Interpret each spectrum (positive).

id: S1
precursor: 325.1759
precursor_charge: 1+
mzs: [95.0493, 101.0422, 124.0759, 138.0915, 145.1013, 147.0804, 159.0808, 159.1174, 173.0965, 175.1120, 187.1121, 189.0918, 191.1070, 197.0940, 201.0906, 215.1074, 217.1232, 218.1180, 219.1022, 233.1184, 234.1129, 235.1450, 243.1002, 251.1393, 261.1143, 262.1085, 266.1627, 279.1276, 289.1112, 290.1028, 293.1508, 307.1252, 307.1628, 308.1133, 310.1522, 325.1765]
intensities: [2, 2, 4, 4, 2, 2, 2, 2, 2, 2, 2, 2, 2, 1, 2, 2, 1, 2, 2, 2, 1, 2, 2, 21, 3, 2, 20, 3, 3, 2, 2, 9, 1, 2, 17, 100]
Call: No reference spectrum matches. No confident formula. Fragments with one fitting formula: 159.1174 C12H15+, 145.1013 C11H13+, 138.0915 C8H12NO+, 124.0759 C7H10NO+, 95.0493 C6H7O+. Retention time: 3.5 min.

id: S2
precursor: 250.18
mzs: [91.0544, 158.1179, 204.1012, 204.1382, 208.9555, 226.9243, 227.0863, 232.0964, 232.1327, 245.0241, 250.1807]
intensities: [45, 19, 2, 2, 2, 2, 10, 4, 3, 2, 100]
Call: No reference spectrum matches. No confident formula. Fragments with one fitting formula: 158.1179 C8H16NO2+, 91.0544 C7H7+. Commonly read as 91.0544 (benzyl or tropylium), though other structures fit. Retention time: 3.5 min.

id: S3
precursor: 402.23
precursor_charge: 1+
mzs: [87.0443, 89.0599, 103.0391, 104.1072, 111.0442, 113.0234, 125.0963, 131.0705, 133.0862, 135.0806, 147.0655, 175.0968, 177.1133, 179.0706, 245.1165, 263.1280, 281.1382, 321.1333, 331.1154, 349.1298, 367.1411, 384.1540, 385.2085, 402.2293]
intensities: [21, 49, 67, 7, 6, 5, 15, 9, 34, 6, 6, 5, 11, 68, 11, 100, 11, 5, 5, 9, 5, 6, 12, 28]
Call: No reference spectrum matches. No confident formula. Fragments with one fitting formula: 133.0862 C6H13O3+, 125.0963 C8H13O+, 103.0391 C4H7O3+, 89.0599 C4H9O2+, 87.0443 C4H7O2+. Commonly read as 133.0862 (polyethylene glycol unit), 89.0599 (polyethylene glycol unit), though other structures fit. Retention time: 3.6 min.

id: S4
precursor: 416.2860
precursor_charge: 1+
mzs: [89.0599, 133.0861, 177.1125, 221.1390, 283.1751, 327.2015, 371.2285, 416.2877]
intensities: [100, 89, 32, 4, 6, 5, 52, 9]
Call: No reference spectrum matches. No confident formula. Fragments with one fitting formula: 133.0861 C6H13O3+, 89.0599 C4H9O2+. Commonly read as 133.0861 (polyethylene glycol unit), 89.0599 (polyethylene glycol unit), though other structures fit. Retention time: 3.5 min.

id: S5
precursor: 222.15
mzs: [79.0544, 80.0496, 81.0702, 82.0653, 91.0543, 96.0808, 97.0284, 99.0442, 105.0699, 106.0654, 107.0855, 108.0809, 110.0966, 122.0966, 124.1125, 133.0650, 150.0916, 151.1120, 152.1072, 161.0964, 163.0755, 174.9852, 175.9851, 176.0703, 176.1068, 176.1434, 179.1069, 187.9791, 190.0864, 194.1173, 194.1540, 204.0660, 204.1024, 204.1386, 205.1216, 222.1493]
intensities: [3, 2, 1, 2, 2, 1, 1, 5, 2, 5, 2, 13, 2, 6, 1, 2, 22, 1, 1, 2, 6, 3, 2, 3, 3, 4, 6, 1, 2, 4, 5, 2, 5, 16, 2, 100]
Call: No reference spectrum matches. No confident formula. Fragments with one fitting formula: 150.0916 C9H12NO+, 122.0966 C8H12N+, 108.0809 C7H10N+, 106.0654 C7H8N+, 99.0442 C5H7O2+. Retention time: 3.5 min.

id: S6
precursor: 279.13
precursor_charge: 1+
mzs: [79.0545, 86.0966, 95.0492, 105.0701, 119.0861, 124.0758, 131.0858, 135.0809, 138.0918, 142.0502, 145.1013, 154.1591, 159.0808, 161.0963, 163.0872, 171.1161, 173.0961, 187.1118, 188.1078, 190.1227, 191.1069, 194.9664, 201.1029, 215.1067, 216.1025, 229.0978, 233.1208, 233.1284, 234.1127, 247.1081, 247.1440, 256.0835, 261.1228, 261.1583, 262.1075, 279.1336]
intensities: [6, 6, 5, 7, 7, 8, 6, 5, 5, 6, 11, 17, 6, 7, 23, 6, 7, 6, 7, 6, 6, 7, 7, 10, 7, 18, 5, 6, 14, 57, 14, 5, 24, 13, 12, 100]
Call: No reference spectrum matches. No confident formula. Fragments with one fitting formula: 154.1591 C10H20N+, 142.0502 C6H8NO3+, 124.0758 C7H10NO+, 105.0701 C8H9+, 86.0966 C5H12N+. Retention time: 3.4 min.

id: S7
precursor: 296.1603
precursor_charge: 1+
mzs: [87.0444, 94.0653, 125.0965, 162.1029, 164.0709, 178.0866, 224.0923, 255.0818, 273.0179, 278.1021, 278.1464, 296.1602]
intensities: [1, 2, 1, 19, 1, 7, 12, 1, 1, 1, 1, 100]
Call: Likely metal adduct ion. Estimated probability 0.56. Retention time: 3.5 min.

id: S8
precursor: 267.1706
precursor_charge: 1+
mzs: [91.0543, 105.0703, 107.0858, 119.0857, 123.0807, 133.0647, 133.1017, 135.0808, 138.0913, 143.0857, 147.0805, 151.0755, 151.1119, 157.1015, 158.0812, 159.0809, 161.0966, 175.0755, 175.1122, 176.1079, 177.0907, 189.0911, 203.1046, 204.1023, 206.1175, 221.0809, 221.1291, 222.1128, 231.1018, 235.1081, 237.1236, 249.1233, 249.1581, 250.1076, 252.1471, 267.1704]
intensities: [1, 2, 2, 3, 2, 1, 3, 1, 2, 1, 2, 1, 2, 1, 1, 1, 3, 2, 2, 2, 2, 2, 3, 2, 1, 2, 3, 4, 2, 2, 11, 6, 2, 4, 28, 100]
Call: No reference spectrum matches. No confident formula. Fragments with one fitting formula: 151.1119 C10H15O+, 133.1017 C10H13+, 123.0807 C8H11O+, 119.0857 C9H11+, 107.0858 C8H11+. Retention time: 3.5 min.

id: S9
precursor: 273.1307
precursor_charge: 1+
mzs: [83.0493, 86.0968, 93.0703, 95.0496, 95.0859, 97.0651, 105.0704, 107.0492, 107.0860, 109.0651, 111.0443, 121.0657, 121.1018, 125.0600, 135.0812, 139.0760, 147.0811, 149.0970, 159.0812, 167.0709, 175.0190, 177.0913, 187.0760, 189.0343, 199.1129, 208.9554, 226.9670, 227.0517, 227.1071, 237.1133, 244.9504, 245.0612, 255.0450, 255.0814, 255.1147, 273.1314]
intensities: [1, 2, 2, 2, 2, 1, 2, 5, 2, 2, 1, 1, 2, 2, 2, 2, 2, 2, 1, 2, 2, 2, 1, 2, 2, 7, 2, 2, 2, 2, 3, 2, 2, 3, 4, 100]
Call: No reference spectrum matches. No confident formula. Fragments with one fitting formula: 135.0812 C9H11O+, 121.1018 C9H13+, 109.0651 C7H9O+, 107.0860 C8H11+, 93.0703 C7H9+. Retention time: 3.6 min.

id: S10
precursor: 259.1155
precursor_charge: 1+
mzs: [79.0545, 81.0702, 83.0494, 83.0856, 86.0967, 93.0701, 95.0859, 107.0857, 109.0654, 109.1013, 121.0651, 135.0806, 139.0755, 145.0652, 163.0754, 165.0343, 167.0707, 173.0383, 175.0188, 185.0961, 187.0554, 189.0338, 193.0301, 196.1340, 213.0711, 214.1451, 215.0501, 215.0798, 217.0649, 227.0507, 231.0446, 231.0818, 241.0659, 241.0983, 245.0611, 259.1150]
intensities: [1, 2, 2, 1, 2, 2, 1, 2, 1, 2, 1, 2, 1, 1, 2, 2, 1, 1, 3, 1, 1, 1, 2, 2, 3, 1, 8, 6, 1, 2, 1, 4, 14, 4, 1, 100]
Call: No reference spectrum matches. No confident formula. Fragments with one fitting formula: 135.0806 C9H11O+, 109.1013 C8H13+, 107.0857 C8H11+, 83.0494 C5H7O+, 81.0702 C6H9+. Retention time: 3.5 min.

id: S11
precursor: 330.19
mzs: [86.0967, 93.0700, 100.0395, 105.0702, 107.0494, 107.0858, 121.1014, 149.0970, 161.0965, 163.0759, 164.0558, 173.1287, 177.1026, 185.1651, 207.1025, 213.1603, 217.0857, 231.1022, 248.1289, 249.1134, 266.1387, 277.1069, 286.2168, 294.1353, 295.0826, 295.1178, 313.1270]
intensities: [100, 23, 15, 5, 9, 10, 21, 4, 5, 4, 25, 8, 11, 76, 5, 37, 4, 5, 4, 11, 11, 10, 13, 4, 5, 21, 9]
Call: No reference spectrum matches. No confident formula. Fragments with one fitting formula: 121.1014 C9H13+, 107.0858 C8H11+, 100.0395 C4H6NO2+, 93.0700 C7H9+, 86.0967 C5H12N+. Commonly read as 86.0967 (leucine or isoleucine immonium), though other structures fit. Retention time: 3.6 min.

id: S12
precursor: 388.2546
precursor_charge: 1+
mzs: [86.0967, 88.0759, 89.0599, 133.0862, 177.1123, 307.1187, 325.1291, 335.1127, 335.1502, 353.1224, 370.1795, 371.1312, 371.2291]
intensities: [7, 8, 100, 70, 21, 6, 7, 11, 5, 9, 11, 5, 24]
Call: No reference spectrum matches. No confident formula. Fragments with one fitting formula: 133.0862 C6H13O3+, 89.0599 C4H9O2+, 88.0759 C4H10NO+, 86.0967 C5H12N+. Commonly read as 133.0862 (polyethylene glycol unit), 89.0599 (polyethylene glycol unit), though other structures fit. Retention time: 3.6 min.

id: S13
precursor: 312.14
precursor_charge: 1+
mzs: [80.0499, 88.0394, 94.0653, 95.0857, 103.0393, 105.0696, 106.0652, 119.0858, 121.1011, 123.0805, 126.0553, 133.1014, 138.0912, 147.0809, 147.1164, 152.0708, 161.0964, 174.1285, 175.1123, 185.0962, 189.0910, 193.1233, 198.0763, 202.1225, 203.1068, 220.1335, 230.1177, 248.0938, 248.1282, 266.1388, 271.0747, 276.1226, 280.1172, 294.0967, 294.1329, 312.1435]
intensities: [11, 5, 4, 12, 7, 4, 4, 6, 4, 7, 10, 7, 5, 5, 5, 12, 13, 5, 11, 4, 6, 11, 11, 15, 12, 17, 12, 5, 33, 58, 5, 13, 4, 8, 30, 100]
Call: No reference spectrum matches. No confident formula. Fragments with one fitting formula: 133.1014 C10H13+, 126.0553 C6H8NO2+, 103.0393 C4H7O3+, 95.0857 C7H11+, 80.0499 C5H6N+. Retention time: 3.5 min.

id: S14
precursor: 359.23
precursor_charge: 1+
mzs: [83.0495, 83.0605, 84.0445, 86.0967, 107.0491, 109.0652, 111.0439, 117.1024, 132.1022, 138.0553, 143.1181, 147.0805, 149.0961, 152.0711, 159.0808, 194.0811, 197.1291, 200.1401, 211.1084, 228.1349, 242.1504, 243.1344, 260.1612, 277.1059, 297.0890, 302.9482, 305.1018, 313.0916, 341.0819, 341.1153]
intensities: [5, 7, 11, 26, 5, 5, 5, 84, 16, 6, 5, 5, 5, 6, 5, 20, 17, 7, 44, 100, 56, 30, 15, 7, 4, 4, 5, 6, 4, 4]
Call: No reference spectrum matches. No confident formula. Fragments with one fitting formula: 132.1022 C6H14NO2+, 117.1024 C5H13N2O+, 86.0967 C5H12N+, 84.0445 C4H6NO+, 83.0605 C4H7N2+. Commonly read as 86.0967 (leucine or isoleucine immonium), though other structures fit. Retention time: 3.4 min.

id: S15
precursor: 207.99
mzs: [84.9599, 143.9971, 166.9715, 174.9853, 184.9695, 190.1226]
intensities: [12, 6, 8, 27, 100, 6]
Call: Likely inorganic or metal-containing ion. Estimated probability 0.80. Retention time: 3.4 min.

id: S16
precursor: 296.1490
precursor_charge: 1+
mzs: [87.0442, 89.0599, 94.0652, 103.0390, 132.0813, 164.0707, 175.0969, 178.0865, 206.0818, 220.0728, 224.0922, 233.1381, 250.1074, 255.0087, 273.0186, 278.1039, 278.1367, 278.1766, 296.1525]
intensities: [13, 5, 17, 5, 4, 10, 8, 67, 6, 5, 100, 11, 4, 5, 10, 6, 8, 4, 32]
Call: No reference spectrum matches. No confident formula. Fragments with one fitting formula: 103.0390 C4H7O3+, 94.0652 C6H8N+, 89.0599 C4H9O2+, 87.0442 C4H7O2+. Retention time: 3.5 min.

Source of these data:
Study organism: Pseudonitzschia
Mass spectrometer: Q-Exactive
Sample: setting: coastal seawater site; material: coastal seawater dissolved organic matter; extract: unfiltered
Project: Pseudonitzschia Metabolomes
MassIVE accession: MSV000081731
